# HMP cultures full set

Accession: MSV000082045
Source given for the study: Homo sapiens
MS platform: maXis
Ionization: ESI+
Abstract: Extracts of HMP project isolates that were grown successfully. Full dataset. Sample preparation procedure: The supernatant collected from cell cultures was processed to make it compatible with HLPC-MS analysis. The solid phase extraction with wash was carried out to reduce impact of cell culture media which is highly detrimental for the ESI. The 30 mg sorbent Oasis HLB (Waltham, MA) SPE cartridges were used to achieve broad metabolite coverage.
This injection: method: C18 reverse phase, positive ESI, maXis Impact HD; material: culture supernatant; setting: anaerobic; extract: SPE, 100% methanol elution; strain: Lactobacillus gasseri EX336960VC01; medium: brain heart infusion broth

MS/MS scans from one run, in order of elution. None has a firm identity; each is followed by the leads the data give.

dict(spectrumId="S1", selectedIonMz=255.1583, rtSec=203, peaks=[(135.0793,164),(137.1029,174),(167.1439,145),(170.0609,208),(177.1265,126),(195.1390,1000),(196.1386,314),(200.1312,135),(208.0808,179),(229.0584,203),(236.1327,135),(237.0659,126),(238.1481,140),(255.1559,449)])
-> The ion is C14H23O4+. This scan alone may not settle the call.

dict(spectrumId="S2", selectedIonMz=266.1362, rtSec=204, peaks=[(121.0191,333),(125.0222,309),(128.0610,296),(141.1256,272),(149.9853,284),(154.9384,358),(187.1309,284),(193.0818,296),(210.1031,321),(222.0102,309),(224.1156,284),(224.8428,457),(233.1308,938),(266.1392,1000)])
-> Tentative composition C12H21NNaO4+. Another ion of the same compound would help confirm this.

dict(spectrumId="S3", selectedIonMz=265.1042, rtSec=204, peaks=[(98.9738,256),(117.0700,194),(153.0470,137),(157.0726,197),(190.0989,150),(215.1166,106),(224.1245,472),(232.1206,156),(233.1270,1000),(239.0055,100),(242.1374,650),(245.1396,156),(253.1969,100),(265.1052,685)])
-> Unassigned.

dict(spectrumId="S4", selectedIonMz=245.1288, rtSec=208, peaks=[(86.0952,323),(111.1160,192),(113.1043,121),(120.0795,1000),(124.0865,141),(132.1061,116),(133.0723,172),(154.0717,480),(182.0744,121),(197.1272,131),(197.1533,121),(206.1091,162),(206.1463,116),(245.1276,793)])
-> Likely formula C14H16N2O2 ([M+H]+, ion C14H17N2O2+).

dict(spectrumId="S5", selectedIonMz=177.0544, rtSec=212, peaks=[(83.0855,56),(116.0059,53),(121.0282,121,"C7H5O2+ (piece *c1ccccc1C(=O)O)"),(123.0190,63),(136.1100,37),(149.0224,1000,"C8H5O3+ (loss of C2H4)"),(161.0906,33),(172.0290,35)])
-> [M+H-H2O]+ of C10H10O4, probably Monoethyl phthalate, CCOC(=O)c1ccccc1C(=O)O. This scan alone may not settle the call.
Candidates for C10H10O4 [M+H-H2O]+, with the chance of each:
  0.87 Monoethyl phthalate, CCOC(=O)c1ccccc1C(=O)O
  0.13 none of these

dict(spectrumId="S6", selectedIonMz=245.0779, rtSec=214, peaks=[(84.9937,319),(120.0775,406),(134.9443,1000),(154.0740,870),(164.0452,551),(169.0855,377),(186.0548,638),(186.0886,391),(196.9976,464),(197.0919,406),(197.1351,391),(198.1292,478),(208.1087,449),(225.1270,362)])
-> Tentative composition C12H14NaO4+. This scan alone may not settle the call.

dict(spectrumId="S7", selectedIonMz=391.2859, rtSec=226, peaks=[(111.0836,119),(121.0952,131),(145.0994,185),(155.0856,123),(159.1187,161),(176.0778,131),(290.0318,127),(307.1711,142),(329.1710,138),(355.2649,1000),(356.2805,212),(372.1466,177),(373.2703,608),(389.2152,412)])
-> Tentative composition C24H39O4+. Much of the strong signal is not assigned to this ion.

dict(spectrumId="S8", selectedIonMz=292.1906, rtSec=229, peaks=[(93.0781,52),(120.0803,906),(121.0623,42),(121.0849,194),(127.1125,40,"C8H15O+"),(131.0407,73),(149.0613,91),(153.0585,42),(166.0868,1000,"C9H12NO2+"),(192.0819,42),(246.1854,66,"C16H24NO+ (loss of CH2O2)"),(276.1398,51),(285.1249,49),(289.1273,52)])
-> Tentatively Phe-C8:0, CCCCCCCC(=O)NC(Cc1ccccc1)C(=O)O or a related isomer (C17H25NO3, [M+H]+). This scan alone may not settle the call.
Candidates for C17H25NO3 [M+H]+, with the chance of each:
  0.37 Phe-C8:0, CCCCCCCC(=O)NC(Cc1ccccc1)C(=O)O
  0.03 CC(C)CCCCC(=O)NC(Cc1ccccc1)C(=O)O (in silico)
  0.60 none of these

dict(spectrumId="S9", selectedIonMz=183.0805, rtSec=229, peaks=[(90.9478,77),(105.0329,1000,"C7H5O+ (loss of C6H6)"),(109.9903,120),(113.9637,111),(125.1081,94),(132.9540,90),(140.9946,107),(141.1619,77),(143.9978,94),(144.9197,132),(159.9679,252),(165.0061,124),(165.1582,85),(183.0789,872,"C13H11O+ (precursor)")])
-> Tentatively Benzophenone, O=C(c1ccccc1)c1ccccc1 or a related isomer (C13H10O, [M+H]+). Likely class: Benzene and substituted derivatives.
Candidates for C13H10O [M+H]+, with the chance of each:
  0.43 Benzophenone, O=C(c1ccccc1)c1ccccc1
  0.04 Atractylodin, CC=CC#CC#CC=Cc1ccco1
  0.53 none of these

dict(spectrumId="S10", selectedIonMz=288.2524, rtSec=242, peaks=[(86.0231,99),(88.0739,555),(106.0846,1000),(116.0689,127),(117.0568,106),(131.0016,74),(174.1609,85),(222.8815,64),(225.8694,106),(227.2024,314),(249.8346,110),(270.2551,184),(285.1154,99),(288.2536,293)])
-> The ion is C16H34NO3+. This scan alone may not settle the call. Much of the strong signal is not assigned to this ion.

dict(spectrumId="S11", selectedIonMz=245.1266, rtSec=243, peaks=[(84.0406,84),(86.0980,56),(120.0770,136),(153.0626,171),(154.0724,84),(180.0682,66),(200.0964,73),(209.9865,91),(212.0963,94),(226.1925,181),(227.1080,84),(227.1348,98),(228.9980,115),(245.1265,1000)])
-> The ion is C14H17N2O2+. This scan alone may not settle the call.

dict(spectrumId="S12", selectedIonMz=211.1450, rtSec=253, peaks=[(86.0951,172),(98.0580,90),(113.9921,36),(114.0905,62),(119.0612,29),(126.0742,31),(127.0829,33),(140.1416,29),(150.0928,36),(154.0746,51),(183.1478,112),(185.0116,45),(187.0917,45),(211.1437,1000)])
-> Tentatively Cyclo(proline-leucine), CC(C)CC1NC(=O)C2CCCN2C1=O or a related isomer (C11H18N2O2, [M+H]+).

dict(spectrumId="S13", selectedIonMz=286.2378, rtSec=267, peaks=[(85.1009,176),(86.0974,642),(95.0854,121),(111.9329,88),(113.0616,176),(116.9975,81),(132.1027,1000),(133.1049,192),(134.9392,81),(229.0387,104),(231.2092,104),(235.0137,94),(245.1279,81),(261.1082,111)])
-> Likely formula C16H31NO3 ([M+H]+, ion C16H32NO3+).

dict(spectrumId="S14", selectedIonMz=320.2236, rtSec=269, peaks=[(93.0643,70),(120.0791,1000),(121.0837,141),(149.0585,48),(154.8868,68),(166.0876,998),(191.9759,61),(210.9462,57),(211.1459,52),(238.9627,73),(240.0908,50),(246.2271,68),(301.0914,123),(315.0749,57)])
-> The ion is C19H30NO3+. This scan alone may not settle the call.

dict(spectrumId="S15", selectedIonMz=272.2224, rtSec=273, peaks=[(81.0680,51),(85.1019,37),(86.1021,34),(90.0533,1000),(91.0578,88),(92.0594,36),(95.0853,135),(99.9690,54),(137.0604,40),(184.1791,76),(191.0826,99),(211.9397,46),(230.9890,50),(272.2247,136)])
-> The ion is C15H30NO3+. This scan alone may not settle the call. Much of the strong signal is not assigned to this ion.
